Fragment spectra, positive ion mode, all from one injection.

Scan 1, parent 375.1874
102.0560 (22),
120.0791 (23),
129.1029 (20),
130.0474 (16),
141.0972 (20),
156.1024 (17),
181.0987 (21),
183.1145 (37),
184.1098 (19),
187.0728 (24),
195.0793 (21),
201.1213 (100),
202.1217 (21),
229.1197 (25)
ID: Fragments with one fitting formula: 156.1024 C8H14NO2+, 129.1029 C6H13N2O+, 102.0560 C4H8NO2+. No formula scored well. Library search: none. RT 32 s.

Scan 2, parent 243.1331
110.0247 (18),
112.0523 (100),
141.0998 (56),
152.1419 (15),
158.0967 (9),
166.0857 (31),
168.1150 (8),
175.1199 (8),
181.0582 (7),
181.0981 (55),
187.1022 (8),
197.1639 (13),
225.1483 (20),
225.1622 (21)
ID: Best ion formula, uncertain: C11H19N2O4+. Confidence 0.56. RT 36 s.
Assigned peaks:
- 110.0247: C5H4NO2+ loss of C6H15NO2
- 166.0857: C9H12NO2+ loss of C2H7NO2
- 181.0981: C9H13N2O2+ loss of C2H6O2

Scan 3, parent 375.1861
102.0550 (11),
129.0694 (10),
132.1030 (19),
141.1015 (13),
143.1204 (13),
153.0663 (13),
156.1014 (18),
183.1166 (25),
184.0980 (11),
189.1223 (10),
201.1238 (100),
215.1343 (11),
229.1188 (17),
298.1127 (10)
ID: Fragments with one fitting formula: 132.1030 C6H14NO2+, 129.0694 C10H9+, 102.0550 C4H8NO2+. No formula scored well. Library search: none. RT 40 s.

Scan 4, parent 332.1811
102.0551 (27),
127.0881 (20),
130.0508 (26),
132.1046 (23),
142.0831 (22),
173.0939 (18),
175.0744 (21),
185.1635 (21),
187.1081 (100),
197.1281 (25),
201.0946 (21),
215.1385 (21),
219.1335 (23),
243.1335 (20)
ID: Fragments with one fitting formula: 102.0551 C4H8NO2+. Ranked ion formulas (unconfirmed): C14H26N3O6+ (score 0.08, explains 68%). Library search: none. RT 53 s.

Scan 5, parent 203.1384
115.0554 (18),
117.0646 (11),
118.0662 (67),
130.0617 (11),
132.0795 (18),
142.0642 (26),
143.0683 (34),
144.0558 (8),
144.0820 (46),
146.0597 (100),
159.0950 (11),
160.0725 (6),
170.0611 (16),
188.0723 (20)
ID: Ion formula C9H19N2O3+; adduct and structure open. Some main peaks are unassigned, so the spectrum may be mixed. RT 53 s.

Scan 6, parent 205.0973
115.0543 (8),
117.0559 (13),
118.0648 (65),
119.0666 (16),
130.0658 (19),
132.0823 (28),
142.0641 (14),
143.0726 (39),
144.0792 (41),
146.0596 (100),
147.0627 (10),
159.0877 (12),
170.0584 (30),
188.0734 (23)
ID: Ion formula C11H13N2O2+; adduct and structure open. This scan alone may not settle the call. Confidence 0.95. RT 59 s.
Chance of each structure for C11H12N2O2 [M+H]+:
- Tryptophan, NC(Cc1c[nH]c2ccccc12)C(=O)O, p=0.13
- not listed, p=0.87
Assigned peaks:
- 115.0543: C9H7+ loss of C2H6N2O2
- 118.0648: C8H8N+ loss of C3H5NO2
- 130.0658: C9H8N+ loss of C2H5NO2
- 142.0641: C10H8N+ loss of CH5NO2
- 143.0726: C10H9N+•
- 146.0596: C9H8NO+ loss of C2H5NO

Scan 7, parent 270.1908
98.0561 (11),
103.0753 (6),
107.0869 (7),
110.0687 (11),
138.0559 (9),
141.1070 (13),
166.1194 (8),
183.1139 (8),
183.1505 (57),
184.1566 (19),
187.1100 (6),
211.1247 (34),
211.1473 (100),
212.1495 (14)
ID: Ion formula C12H24N5O2+; adduct and structure open. This scan alone may not settle the call. Some main peaks are unassigned, so the spectrum may be mixed. RT 63 s.

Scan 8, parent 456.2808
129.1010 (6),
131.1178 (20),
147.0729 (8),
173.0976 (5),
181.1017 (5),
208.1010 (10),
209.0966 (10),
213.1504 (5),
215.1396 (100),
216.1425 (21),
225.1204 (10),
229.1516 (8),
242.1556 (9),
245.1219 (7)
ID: Best ion formula, uncertain: C21H38N5O6+. The call may need more than this one scan. Confidence 0.59. RT 137 s.
Assigned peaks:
- 131.1178: C6H15N2O+
- 181.1017: C14H13+
- 209.0966: C15H13O+
- 215.1396: C10H19N2O3+

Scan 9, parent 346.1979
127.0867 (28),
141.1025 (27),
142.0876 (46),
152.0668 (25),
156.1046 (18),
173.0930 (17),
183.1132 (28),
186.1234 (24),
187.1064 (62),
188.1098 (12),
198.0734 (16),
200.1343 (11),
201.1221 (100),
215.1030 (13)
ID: Best ion formula, uncertain: C15H28N3O6+. This scan alone may not settle the call. Confidence 0.61. RT 142 s.
Chance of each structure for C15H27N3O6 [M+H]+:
- Val-Asp-Ile, CCC(C)C(NC(=O)C(CC(=O)O)NC(=O)C(N)C(C)C)C(=O)O, p=0.17
- Leu-Asp-Val, CC(C)CC(N)C(=O)NC(CC(=O)O)C(=O)NC(C(=O)O)C(C)C, p=0.07
- Val-Asp-Leu, CC(C)CC(NC(=O)C(CC(=O)O)NC(=O)C(N)C(C)C)C(=O)O, p=0.03
- not listed, p=0.73
Assigned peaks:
- 127.0867: C6H11N2O+
- 141.1025: C7H13N2O+
- 152.0668: C3H10N3O4+ loss of C12H18O2
- 173.0930: C7H13N2O3+ loss of C8H15NO3
- 183.1132: C9H15N2O2+ loss of C6H13NO4
- 186.1234: C8H16N3O2+ loss of C7H12O4
- 187.1064: C8H15N2O3+ loss of C7H13NO3
- 198.0734: C4H12N3O6+ loss of C11H16
- 201.1221: C9H17N2O3+ loss of C6H11NO3
- 215.1030: C9H15N2O4+ loss of C6H13NO2

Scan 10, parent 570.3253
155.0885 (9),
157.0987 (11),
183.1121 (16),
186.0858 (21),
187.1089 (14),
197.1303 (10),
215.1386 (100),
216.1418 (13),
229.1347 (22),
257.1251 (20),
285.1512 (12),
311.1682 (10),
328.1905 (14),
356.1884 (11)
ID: Best ion formula, uncertain: C25H44N7O8+. Confidence 0.75. RT 151 s.
Assigned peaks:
- 183.1121: C9H15N2O2+
- 187.1089: C8H15N2O3+
- 215.1386: C10H19N2O3+
- 229.1347: C14H17N2O+
- 257.1251: C10H17N4O4+
- 285.1512: C7H21N6O6+
- 328.1905: C20H26NO3+
- 356.1884: C10H26N7O7+

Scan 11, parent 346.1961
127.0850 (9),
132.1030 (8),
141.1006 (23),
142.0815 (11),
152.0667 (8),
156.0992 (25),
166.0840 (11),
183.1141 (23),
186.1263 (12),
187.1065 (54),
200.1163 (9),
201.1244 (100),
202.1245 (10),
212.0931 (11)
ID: Best ion formula, uncertain: C15H28N3O6+. Confidence 0.56. RT 154 s.
Chance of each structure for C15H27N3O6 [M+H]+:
- Leu-Asp-Val, CC(C)CC(N)C(=O)NC(CC(=O)O)C(=O)NC(C(=O)O)C(C)C, p=0.30
- Asp-Ile-Val, CCC(C)C(NC(=O)C(N)CC(=O)O)C(=O)NC(C(=O)O)C(C)C, p=0.04
- Asp-Leu-Val, CC(C)CC(NC(=O)C(N)CC(=O)O)C(=O)NC(C(=O)O)C(C)C, p=0.03
- not listed, p=0.63
Assigned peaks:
- 132.1030: C6H14NO2+
- 152.0667: C3H10N3O4+ loss of C12H18O2
- 186.1263: C13H16N+ loss of C2H12N2O6
- 187.1065: C8H15N2O3+ loss of C7H13NO3
- 201.1244: C9H17N2O3+ loss of C6H11NO3
- 212.0931: C10H14NO4+ loss of C5H14N2O2

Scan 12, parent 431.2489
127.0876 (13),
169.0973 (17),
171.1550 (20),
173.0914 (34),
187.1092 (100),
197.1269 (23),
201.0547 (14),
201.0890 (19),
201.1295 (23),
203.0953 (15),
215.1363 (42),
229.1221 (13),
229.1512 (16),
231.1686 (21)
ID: Fragments with one fitting formula: 127.0876 C6H11N2O+. No formula scored well. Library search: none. RT 157 s.

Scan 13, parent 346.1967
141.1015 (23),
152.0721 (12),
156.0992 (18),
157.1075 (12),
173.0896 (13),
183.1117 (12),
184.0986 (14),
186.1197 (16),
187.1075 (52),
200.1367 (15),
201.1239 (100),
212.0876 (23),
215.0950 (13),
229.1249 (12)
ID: Best ion formula, uncertain: C15H28N3O6+. Confidence 0.59. RT 162 s.
Chance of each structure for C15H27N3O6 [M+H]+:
- Leu-Asp-Val, CC(C)CC(N)C(=O)NC(CC(=O)O)C(=O)NC(C(=O)O)C(C)C, p=0.21
- Asp-Ile-Val, CCC(C)C(NC(=O)C(N)CC(=O)O)C(=O)NC(C(=O)O)C(C)C, p=0.07
- Asp-Leu-Val, CC(C)CC(NC(=O)C(N)CC(=O)O)C(=O)NC(C(=O)O)C(C)C, p=0.06
- Val-Asp-Ile, CCC(C)C(NC(=O)C(CC(=O)O)NC(=O)C(N)C(C)C)C(=O)O, p=0.05
- not listed, p=0.61
Assigned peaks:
- 141.1015: C7H13N2O+
- 183.1117: C9H15N2O2+ loss of C6H13NO4
- 184.0986: C12H12N2+•
- 187.1075: C8H15N2O3+ loss of C7H13NO3
- 201.1239: C9H17N2O3+ loss of C6H11NO3
- 212.0876: C5H14N3O6+ loss of C10H14
- 215.0950: C13H13NO2+•

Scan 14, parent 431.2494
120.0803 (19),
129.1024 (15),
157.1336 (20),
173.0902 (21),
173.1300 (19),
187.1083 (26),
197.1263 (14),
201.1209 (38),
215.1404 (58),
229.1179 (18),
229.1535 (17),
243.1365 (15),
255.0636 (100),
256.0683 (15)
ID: Fragments with one fitting formula: 120.0803 C8H10N+. Often a marker: 120.0803 (phenylalanine immonium); isomers are possible. No formula scored well. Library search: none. RT 172 s.

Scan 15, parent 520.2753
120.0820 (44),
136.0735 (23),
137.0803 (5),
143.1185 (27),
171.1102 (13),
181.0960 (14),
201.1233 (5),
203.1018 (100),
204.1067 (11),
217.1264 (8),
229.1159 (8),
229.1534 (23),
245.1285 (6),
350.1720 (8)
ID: C25H38N5O7+; most likely C25H37N5O7 as [M+H]+. No structure assigned. This scan alone may not settle the call. Confidence 0.92. RT 173 s.
Assigned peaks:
- 137.0803: C5H13O4+
- 143.1185: C7H15N2O+
- 181.0960: C9H13N2O2+
- 201.1233: C9H17N2O3+
- 203.1018: C8H15N2O4+
- 229.1534: C11H21N2O3+
- 245.1285: C14H17N2O2+
- 350.1720: C17H24N3O5+ loss of C8H14N2O2

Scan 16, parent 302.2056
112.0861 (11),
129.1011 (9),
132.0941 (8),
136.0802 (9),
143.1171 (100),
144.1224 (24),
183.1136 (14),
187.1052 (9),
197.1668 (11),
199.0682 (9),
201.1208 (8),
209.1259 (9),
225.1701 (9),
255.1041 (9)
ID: C14H28N3O4+; most likely C14H27N3O4 as [M+H]+. No structure assigned. Confidence 0.76. RT 175 s.
Chance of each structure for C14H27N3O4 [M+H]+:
- Val-Ala-Ile, CCC(C)C(NC(=O)C(C)NC(=O)C(N)C(C)C)C(=O)O, p=0.21
- Gly-Ile-Ile, CCC(C)C(NC(=O)C(NC(=O)CN)C(C)CC)C(=O)O, p=0.08
- Gly-Leu-Ile, CCC(C)C(NC(=O)C(CC(C)C)NC(=O)CN)C(=O)O, p=0.05
- not listed, p=0.66
Assigned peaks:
- 112.0861: C5H10N3+ loss of C9H18O4
- 129.1011: C6H13N2O+ loss of C8H15NO3
- 143.1171: C7H15N2O+ loss of C7H13NO3
- 183.1136: C9H15N2O2+ loss of C5H13NO2

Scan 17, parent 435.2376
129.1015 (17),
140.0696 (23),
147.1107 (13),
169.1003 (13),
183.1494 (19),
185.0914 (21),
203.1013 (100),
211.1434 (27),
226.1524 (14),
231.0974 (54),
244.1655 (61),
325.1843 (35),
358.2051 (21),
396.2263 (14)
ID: Likely magnesium adduct ion: MgC15H38N3O8Na+. Confidence 0.59. RT 176 s.

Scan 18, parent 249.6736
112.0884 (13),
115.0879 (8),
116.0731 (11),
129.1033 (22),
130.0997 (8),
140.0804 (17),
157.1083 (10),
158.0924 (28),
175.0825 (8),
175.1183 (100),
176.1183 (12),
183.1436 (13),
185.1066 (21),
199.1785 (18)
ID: No formula scored well. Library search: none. RT 180 s.

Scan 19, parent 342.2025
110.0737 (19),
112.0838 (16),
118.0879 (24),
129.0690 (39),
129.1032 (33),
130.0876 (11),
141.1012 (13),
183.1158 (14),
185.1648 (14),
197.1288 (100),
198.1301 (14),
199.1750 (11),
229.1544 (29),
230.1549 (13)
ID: Fragments with one fitting formula: 129.1032 C6H13N2O+. No formula scored well. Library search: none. RT 182 s.

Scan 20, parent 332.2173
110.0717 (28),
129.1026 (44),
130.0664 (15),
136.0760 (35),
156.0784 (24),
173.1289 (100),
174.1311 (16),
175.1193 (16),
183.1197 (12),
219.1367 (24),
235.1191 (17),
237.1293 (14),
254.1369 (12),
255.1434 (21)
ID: Best ion formula, uncertain: C15H30N3O5+. This scan alone may not settle the call. Confidence 0.69. RT 188 s.
Chance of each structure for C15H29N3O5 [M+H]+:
- Ser-Leu-Leu, CC(C)CC(NC(=O)C(CC(C)C)NC(=O)C(N)CO)C(=O)O, p=0.10
- Ser-Ile-Ile, CCC(C)C(NC(=O)C(NC(=O)C(N)CO)C(C)CC)C(=O)O, p=0.08
- Thr-Val-Leu, CC(C)CC(NC(=O)C(NC(=O)C(N)C(C)O)C(C)C)C(=O)O, p=0.07
- Ser-Leu-Ile, CCC(C)C(NC(=O)C(CC(C)C)NC(=O)C(N)CO)C(=O)O, p=0.05
- Ser-Ile-Leu, CCC(C)C(NC(=O)C(N)CO)C(=O)NC(CC(C)C)C(=O)O, p=0.03
- not listed, p=0.67
Assigned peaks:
- 110.0717: C5H8N3+
- 129.1026: C6H13N2O+
- 136.0760: C8H10NO+ loss of C7H20N2O4
- 173.1289: C8H17N2O2+ loss of C7H13NO3
- 219.1367: C14H19O2+ loss of CH11N3O3
- 235.1191: C13H17NO3+•
- 254.1369: C13H20NO4+ loss of C2H10N2O

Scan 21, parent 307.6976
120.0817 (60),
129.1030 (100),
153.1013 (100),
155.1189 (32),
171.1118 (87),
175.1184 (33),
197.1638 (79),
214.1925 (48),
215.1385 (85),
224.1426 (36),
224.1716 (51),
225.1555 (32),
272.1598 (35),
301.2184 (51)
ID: No formula scored well. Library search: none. RT 189 s.

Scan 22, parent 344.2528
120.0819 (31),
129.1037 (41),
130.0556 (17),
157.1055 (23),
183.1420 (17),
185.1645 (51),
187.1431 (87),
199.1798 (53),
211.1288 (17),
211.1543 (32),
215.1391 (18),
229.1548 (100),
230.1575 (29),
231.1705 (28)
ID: Best ion formula, uncertain: C17H34N3O4+. This scan alone may not settle the call. Confidence 0.75. RT 195 s.
Chance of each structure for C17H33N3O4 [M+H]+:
- Ile-Ile-Val, CCC(C)C(N)C(=O)NC(C(=O)NC(C(=O)O)C(C)C)C(C)CC, p=0.07
- Ile-Leu-Val, CCC(C)C(N)C(=O)NC(CC(C)C)C(=O)NC(C(=O)O)C(C)C, p=0.07
- Leu-Leu-Val, CC(C)CC(N)C(=O)NC(CC(C)C)C(=O)NC(C(=O)O)C(C)C, p=0.06
- Leu-Val-Leu, CC(C)CC(N)C(=O)NC(C(=O)NC(CC(C)C)C(=O)O)C(C)C, p=0.03
- Leu-Ile-Val, CCC(C)C(NC(=O)C(N)CC(C)C)C(=O)NC(C(=O)O)C(C)C, p=0.03
- not listed, p=0.74
Assigned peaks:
- 120.0819: C8H10N+
- 185.1645: C10H21N2O+ loss of C7H13NO3
- 187.1431: C9H19N2O2+ loss of C8H15NO2
- 199.1798: C11H23N2O+ loss of C6H11NO3
- 215.1391: C10H19N2O3+ loss of C7H15NO
- 229.1548: C11H21N2O3+ loss of C6H13NO
- 231.1705: C11H23N2O3+ loss of C6H11NO

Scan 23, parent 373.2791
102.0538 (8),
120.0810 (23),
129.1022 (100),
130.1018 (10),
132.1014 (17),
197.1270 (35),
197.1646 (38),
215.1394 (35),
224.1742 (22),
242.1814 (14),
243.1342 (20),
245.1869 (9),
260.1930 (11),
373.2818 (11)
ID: C18H37N4O4+; most likely C18H36N4O4 as [M+H]+. No structure assigned. Confidence 0.74. RT 197 s.
Chance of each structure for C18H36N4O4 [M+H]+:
- Lys-Ile-Ile, CCC(C)C(NC(=O)C(NC(=O)C(N)CCCCN)C(C)CC)C(=O)O, p=0.10
- Lys-Leu-Leu, CC(C)CC(NC(=O)C(CC(C)C)NC(=O)C(N)CCCCN)C(=O)O, p=0.09
- Lys-Ile-Leu, CCC(C)C(NC(=O)C(N)CCCCN)C(=O)NC(CC(C)C)C(=O)O, p=0.08
- Ile-Lys-Ile, CCC(C)C(N)C(=O)NC(CCCCN)C(=O)NC(C(=O)O)C(C)CC, p=0.08
- Lys-Leu-Ile, CCC(C)C(NC(=O)C(CC(C)C)NC(=O)C(N)CCCCN)C(=O)O, p=0.06
- not listed, p=0.59
Assigned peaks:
- 120.0810: C8H10N+
- 129.1022: C6H13N2O+
- 132.1014: C6H14NO2+
- 197.1270: C10H17N2O2+ loss of C8H20N2O2
- 197.1646: C11H21N2O+ loss of C7H16N2O3
- 215.1394: C10H19N2O3+ loss of C8H18N2O
- 224.1742: C12H22N3O+ loss of C6H15NO3
- 243.1342: C11H19N2O4+ loss of C7H18N2
- 245.1869: C12H25N2O3+ loss of C6H12N2O
- 373.2818: C18H37N4O4+ (precursor)

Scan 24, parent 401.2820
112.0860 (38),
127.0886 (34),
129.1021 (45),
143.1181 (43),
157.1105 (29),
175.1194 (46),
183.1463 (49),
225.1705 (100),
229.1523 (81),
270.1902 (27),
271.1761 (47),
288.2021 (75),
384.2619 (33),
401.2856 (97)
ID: Tentatively Leu-Arg-Ile, CCC(C)C(NC(=O)C(CCCN=C(N)N)NC(=O)C(N)CC(C)C)C(=O)O or a related isomer (C18H36N6O4, [M+H]+). Confidence 0.51. RT 198 s.
Assigned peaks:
- 112.0860: C5H10N3+
- 129.1021: C6H13N2O+
- 143.1181: C7H15N2O+
- 175.1194: C6H15N4O2+
- 225.1705: C11H21N4O+ loss of C7H16N2O3
- 270.1902: C12H24N5O2+ loss of C6H13NO2
- 271.1761: C12H23N4O3+ loss of C6H14N2O
- 288.2021: C12H26N5O3+ loss of C6H11NO
- 384.2619: C18H34N5O4+ loss of NH3
- 401.2856: C18H37N6O4+ (precursor)

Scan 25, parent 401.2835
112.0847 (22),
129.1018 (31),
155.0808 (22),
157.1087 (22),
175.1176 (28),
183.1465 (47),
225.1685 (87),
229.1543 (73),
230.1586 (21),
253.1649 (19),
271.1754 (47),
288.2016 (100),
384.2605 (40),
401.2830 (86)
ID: No formula scored well. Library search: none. RT 199 s.

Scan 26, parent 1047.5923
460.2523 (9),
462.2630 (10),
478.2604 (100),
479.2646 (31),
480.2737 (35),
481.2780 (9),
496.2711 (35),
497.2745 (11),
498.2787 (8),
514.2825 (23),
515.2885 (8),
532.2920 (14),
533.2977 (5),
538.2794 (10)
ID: Best ion formula, uncertain: C56H91N2O12S2+. This ion alone may not settle the call. Confidence 0.81. RT 234 s.
Assigned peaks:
- 462.2630: C29H36NO4+

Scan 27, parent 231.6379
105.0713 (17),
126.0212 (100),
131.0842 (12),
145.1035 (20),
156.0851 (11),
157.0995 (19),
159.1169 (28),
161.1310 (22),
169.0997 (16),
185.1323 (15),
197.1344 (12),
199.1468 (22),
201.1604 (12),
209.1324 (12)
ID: No formula scored well. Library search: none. RT 244 s.

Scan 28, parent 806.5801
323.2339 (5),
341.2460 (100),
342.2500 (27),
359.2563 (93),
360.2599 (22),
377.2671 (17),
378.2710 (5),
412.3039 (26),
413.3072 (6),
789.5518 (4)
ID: Tentatively Norcholic acid, CC(CC(=O)O)C1CCC2C3C(O)CC4CC(O)CCC4(C)C3CC(O)C12C or a related isomer (C23H38O5, [2M+NH4]+). This ion alone may not settle the call. Confidence 0.65. RT 276 s.
Assigned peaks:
- 341.2460: C23H33O2+
- 359.2563: C23H35O3+
- 377.2671: C23H37O4+
- 412.3039: C23H42NO5+
- 789.5518: C46H77O10+ loss of NH3

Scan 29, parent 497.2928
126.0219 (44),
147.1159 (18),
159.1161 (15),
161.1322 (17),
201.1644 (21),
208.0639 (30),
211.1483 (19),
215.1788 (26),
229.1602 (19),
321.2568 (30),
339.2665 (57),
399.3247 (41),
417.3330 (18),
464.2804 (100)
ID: C27H45O6S+; most likely C27H48O8S as [M+H-2H2O]+. No structure assigned. This scan alone may not settle the call. Confidence 0.77. RT 289 s.
Chance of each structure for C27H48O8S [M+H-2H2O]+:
- CC(COS(=O)(=O)O)C(O)CCC(C)C1CCC2C3C(O)CC4CC(O)CCC4(C)C3CC(O)C12C, p=0.04
- CC(CO)C(CCC(C)C1CCC2C3C(O)CC4CC(O)CCC4(C)C3CC(O)C12C)OS(=O)(=O)O (in silico), p=0.04
- 5b-Cyprinol sulfate, CC(CCCC(CO)COS(=O)(=O)O)C1CCC2C3C(O)CC4CC(O)CCC4(C)C3CC(O)C12C, p=0.03
- not listed, p=0.89
Assigned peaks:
- 147.1159: C11H15+
- 159.1161: C12H15+
- 161.1322: C12H17+
- 201.1644: C15H21+
- 211.1483: C16H19+
- 215.1788: C16H23+
- 321.2568: C24H33+ loss of C3H12O6S
- 339.2665: C24H35O+ loss of C3H10O5S
- 399.3247: C27H43O2+ loss of H2O4S
- 417.3330: C27H45O3+ loss of SO3

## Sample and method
Source given for the study: animalia
Acquired on: maXis
Preparation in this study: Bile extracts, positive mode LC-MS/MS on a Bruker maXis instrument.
Sample metadata: material: gallbladder; method: positive mode LC-MS/MS, maXis
Study: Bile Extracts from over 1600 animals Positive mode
Keywords: Bile Acids, Animals, Bile Salts
